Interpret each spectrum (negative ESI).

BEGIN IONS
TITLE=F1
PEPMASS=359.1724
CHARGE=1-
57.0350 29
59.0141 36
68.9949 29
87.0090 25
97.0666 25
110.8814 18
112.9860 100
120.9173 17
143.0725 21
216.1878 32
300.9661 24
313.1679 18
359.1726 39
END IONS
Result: Fragments with one fitting formula: 97.0666 C6H9O-, 87.0090 C3H3O3-, 59.0141 C2H3O2-, 57.0350 C3H5O-. The spectrum may be mixed. RT = 11.3 min Collision energy 28.

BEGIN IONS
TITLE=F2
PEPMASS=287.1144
57.0348 30 C3H5O-
59.0142 52 C2H3O2-
73.0291 18 C3H5O2-
87.0089 48 C3H3O3-
97.0662 23 C6H9O-
99.0454 22 C5H7O2-
143.0713 18 C7H11O3-
217.2168 19
217.2370 23
241.1445 19
287.1137 100 C13H19O7- (precursor)
END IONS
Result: Best ion formula, uncertain: C13H19O7-. The spectrum may be mixed. RT = 11.0 min Collision energy 28.

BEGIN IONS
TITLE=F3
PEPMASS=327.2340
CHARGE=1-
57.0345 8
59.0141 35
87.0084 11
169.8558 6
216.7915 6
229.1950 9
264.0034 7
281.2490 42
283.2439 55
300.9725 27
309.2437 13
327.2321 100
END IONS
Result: Composition C22H31O2-; not identified further. May be an in-source fragment. RT = 11.1 min Collision energy 28.

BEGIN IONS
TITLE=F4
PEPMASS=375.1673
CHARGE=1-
51.9562 25
87.0088 91 C3H3O3-
97.0663 32 C6H9O-
99.0455 39 C5H7O2-
112.0417 25
112.9860 42
113.0615 28 C6H9O2-
143.0719 43 C7H11O3-
152.8190 27
185.0810 29
300.9549 100
329.1602 61 C16H25O7- loss of CH2O2
375.1669 44 C17H27O9- (precursor)
END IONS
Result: Best ion formula, uncertain: C17H27O9-. RT = 11.3 min Collision energy 28.

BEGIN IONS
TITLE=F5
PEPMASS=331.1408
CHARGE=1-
57.0346 29 C3H5O-
59.0141 61 C2H3O2-
73.0291 42 C3H5O2-
87.0087 54 C3H3O3-
97.0660 43 C6H9O-
99.0451 51 C5H7O2-
112.9862 70
120.9232 28
210.0854 34
216.8954 57
274.7451 29
300.9602 49
331.1403 100 C15H23O8- (precursor)
END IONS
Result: Best ion formula, uncertain: C15H23O8-. This ion alone may not settle the call. RT = 11.1 min Collision energy 28.

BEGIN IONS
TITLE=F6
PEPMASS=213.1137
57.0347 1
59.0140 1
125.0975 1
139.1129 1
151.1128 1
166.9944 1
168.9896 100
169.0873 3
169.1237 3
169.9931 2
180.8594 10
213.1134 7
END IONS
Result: Best ion formula, uncertain: C11H17O4-. This ion alone may not settle the call. Much of the strong signal is not assigned to this ion. The spectrum may be mixed. RT = 10.9 min Collision energy 28.

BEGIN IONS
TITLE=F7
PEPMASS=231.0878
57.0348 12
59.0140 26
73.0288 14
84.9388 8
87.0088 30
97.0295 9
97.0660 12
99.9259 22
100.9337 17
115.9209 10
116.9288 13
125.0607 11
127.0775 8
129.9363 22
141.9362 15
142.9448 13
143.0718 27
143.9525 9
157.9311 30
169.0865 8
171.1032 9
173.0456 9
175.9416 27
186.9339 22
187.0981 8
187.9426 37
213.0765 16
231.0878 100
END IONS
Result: Composition C10H15O6-; not identified further. RT = 11.1 min Collision energy 28.

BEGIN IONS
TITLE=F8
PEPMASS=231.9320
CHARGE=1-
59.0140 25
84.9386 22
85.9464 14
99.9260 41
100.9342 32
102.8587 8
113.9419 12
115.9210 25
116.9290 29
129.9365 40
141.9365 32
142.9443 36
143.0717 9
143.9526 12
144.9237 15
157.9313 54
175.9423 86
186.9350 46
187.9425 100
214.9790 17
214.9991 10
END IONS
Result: Reads as inorganic or metal-containing ion. RT = 11.2 min Collision energy 28.

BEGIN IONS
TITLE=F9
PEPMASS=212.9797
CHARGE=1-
59.0140 1
85.0294 1
87.0088 2
125.0610 1
125.0974 2
139.1133 2
151.1132 2
168.9897 100 C3F7- loss of CO2
169.0871 5
169.1236 3
169.9933 2
180.8595 13
212.9801 1 C4F7O2- (precursor)
END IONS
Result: Tentatively PFBA, O=C(O)C(F)(F)C(F)(F)C(F)(F)F (C4HF7O2, [M-H]-). Class: Alkyl halides. RT = 11.2 min Collision energy 28.
Candidates for C4HF7O2 [M-H]-, with the chance of each: PFBA, O=C(O)C(F)(F)C(F)(F)C(F)(F)F (58%) | other (42%)

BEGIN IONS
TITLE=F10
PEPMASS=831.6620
78.9586 66 O3P-
168.0433 71 C4H11NO4P-
217.9832 9
279.2333 100 C18H31O2-
280.2370 57
281.2482 16 C18H33O2-
283.2666 37
284.2671 21
300.9632 7
560.4472 6 C31H63NO5P-
771.6193 98
772.6064 21
END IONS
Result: Tentatively the lipid SM 39:1;O2 (C44H89N2O6P, [M+CH3COO]-). The spectrum may be mixed. RT = 11.3 min Collision energy 28.

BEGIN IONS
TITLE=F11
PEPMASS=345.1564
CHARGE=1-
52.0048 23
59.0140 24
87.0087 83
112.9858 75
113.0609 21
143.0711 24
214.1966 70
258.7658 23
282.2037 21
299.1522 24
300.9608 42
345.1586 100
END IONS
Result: Fragments with one fitting formula: 113.0609 C6H9O2-, 87.0087 C3H3O3-, 59.0140 C2H3O2-. RT = 11.0 min Collision energy 28.

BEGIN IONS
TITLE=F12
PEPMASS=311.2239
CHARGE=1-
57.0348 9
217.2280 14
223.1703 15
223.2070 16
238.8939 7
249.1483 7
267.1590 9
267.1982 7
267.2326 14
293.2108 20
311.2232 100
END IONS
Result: Likely formula C18H32O4 ([M-H]-, ion C18H31O4-). The spectrum may be mixed. RT = 11.0 min Collision energy 28.

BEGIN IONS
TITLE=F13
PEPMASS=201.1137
57.0347 7 C3H5O-
59.0140 21 C2H3O2-
87.0089 51 C3H3O3-
99.0452 10 C5H7O2-
103.0041 11 C3H3O4- loss of C7H14
113.0610 21 C6H9O2- loss of C4H8O2
139.0765 7 C8H11O2- loss of C2H6O2
139.1132 47 C9H15O- loss of CH2O3
157.0871 20 C8H13O3- loss of C2H4O
163.8396 8
164.8365 100
165.8369 10
166.8332 27
183.0647 5
183.1027 14 C10H15O3- loss of H2O
201.1125 87 C10H17O4- (precursor)
END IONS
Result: Composition C10H17O4-; not identified further. The spectrum may be mixed. RT = 10.9 min Collision energy 28.

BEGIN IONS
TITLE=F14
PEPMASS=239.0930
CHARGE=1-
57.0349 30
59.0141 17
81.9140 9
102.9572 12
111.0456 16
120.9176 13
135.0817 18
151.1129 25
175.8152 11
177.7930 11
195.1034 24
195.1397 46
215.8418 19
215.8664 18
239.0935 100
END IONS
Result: Composition C12H15O5-; not identified further. This scan alone may not settle the call. RT = 11.3 min Collision energy 28.

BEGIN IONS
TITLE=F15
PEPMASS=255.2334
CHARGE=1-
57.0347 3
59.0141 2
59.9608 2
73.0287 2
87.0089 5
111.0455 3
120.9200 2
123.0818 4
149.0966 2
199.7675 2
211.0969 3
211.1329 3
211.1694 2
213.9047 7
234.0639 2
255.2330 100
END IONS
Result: Composition C16H31O2-; not identified further. This scan alone may not settle the call. The spectrum may be mixed. RT = 11.1 min Collision energy 28.

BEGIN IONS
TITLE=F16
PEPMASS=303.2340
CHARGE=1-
57.0347 11 C3H5O-
59.0140 16 C2H3O2-
62.0555 3
73.0288 4 C3H5O2-
83.9726 4
85.0291 4 C4H5O2-
87.0086 11
99.0452 7 C5H7O2-
109.0430 4
138.8701 4
239.0920 4
257.1022 8
257.1386 4
259.2425 8 C19H31- loss of CO2
274.8172 4
300.9556 5
303.2341 100 C20H31O2- (precursor)
END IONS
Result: Tentatively the lipid FA 20:4 (C20H32O2, [M-H]-). This scan alone may not settle the call. RT = 11.1 min Collision energy 28.

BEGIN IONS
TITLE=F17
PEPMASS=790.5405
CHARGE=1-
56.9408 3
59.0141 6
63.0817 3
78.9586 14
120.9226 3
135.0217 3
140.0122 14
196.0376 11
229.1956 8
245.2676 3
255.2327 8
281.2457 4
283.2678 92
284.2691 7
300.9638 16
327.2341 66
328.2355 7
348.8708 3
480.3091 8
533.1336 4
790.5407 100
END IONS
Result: Composition C45H77NO8P-; not identified further. RT = 11.3 min Collision energy 28.

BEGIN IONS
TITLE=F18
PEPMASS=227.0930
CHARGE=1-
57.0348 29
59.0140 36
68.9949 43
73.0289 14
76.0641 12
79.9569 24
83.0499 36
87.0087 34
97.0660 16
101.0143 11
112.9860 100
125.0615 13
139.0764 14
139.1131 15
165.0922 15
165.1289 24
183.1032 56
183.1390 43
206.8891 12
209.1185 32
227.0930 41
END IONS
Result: Best ion formula, uncertain: C11H15O5-. The spectrum may be mixed. RT = 10.9 min Collision energy 28.

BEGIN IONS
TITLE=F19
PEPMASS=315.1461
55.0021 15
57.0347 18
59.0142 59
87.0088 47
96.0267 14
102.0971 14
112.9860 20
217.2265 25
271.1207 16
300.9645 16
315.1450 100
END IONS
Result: Fragments with one fitting formula: 87.0088 C3H3O3-, 59.0142 C2H3O2-, 57.0347 C3H5O-. The spectrum may be mixed. RT = 11.3 min Collision energy 28.

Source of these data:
Organism or sample type: Mus musculus
Mass spectrometer: Thermo Q Exactive HF hybrid Orbitrap
Material: liver
Medium: standard chow diet
Project: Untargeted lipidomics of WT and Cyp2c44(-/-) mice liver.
